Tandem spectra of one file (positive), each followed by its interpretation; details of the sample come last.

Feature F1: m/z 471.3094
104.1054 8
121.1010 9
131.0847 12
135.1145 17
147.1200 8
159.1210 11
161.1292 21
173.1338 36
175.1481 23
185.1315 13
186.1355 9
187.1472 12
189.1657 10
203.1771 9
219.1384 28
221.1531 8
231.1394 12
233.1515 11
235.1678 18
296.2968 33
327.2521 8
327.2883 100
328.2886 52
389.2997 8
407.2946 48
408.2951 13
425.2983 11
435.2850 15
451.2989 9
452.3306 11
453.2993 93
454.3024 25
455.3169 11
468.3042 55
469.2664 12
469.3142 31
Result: C29H43O5+; most likely C29H42O5 as [M+H]+. No structure assigned. tR 7.5 min.

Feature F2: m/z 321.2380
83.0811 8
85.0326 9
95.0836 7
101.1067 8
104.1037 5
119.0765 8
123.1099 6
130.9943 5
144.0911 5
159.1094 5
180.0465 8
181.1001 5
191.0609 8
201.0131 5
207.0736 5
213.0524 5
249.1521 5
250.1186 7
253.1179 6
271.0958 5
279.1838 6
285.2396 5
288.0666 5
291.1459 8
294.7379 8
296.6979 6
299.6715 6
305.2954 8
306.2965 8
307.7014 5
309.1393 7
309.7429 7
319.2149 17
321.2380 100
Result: Ion formula C18H34NaO3+; adduct and structure open. Another ion of the same compound would help confirm this. tR 7.5 min.

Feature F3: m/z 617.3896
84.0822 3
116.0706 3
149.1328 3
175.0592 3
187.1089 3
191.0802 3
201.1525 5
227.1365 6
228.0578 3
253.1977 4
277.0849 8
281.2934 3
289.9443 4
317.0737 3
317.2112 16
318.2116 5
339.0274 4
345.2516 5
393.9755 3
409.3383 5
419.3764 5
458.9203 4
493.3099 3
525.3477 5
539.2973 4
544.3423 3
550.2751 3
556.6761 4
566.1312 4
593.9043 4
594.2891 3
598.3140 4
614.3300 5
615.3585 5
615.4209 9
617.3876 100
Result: Fragments with one fitting formula: 116.0706 C5H10NO2+. tR 7.5 min.

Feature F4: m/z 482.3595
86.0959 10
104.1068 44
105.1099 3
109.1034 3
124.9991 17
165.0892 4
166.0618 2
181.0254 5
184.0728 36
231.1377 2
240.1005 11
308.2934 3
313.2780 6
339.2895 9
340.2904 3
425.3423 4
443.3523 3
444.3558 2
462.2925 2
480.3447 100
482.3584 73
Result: Ion formula C24H53NO6P+; adduct and structure open. tR 7.5 min.

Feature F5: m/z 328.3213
76.0405 14
77.0367 5
79.0523 2
81.0685 4
95.0870 4
96.0875 3
106.0370 3
122.1084 2
135.1176 5
137.1293 2
153.0269 2
159.1158 3
163.1486 3
185.0973 3
212.2174 3
237.2160 3
238.0956 2
257.1366 4
266.1268 2
266.1527 4
280.2993 12 [C19H38N+ (CH4O2 lost)]
281.2998 6
291.1692 2
292.2119 2
292.2995 7 [C20H38N+ (2 H2O lost)]
293.2853 3
297.1853 3
307.1369 2
310.3084 100 [C20H40NO+ (H2O lost)]
311.2668 3
311.3130 25
312.2519 24
312.3130 4
313.2455 8
326.2682 3
326.3116 2
Result: Best ion formula, uncertain: C20H42NO2+. This spectrum alone may not be enough to confirm it. tR 7.5 min.

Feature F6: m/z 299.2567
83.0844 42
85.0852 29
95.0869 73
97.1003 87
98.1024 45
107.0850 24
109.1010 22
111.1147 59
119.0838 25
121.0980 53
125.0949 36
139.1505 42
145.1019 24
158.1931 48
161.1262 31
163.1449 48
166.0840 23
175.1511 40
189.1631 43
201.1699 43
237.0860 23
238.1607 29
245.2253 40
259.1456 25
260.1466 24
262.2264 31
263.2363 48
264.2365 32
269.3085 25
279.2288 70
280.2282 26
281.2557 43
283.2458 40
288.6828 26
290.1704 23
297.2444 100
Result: Best ion formula, uncertain: C18H35O3+. tR 7.6 min.

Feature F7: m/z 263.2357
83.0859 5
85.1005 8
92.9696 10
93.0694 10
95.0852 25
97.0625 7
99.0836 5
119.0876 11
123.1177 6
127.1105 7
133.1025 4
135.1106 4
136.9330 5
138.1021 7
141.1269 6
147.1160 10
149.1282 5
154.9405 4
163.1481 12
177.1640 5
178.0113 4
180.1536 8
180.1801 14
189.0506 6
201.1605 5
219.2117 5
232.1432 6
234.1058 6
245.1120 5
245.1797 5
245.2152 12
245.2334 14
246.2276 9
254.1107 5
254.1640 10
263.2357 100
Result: Best ion formula, uncertain: C18H31O+. tR 7.6 min.

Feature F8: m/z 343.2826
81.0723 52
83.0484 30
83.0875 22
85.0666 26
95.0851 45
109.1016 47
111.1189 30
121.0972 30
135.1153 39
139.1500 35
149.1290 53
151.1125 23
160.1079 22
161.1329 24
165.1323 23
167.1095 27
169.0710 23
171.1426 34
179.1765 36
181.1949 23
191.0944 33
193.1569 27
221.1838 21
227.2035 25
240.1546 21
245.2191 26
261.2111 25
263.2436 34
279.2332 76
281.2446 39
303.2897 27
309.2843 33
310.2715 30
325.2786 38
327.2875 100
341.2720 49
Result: Best ion formula, uncertain: C20H39O4+. Much of the strong signal is not assigned to this ion. tR 7.6 min.

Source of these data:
Organism: Mus musculus
MS platform: Bruker impact HD (Q-TOF)
Preparation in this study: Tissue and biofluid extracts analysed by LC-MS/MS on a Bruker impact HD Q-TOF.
Treatment: poly(I:C) (maternal immune stimulation)
Time: embryonic day 17.5
Material: feces
Study: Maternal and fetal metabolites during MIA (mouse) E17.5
Tags: Microbiome, pregnancy, fetomaternal
Repository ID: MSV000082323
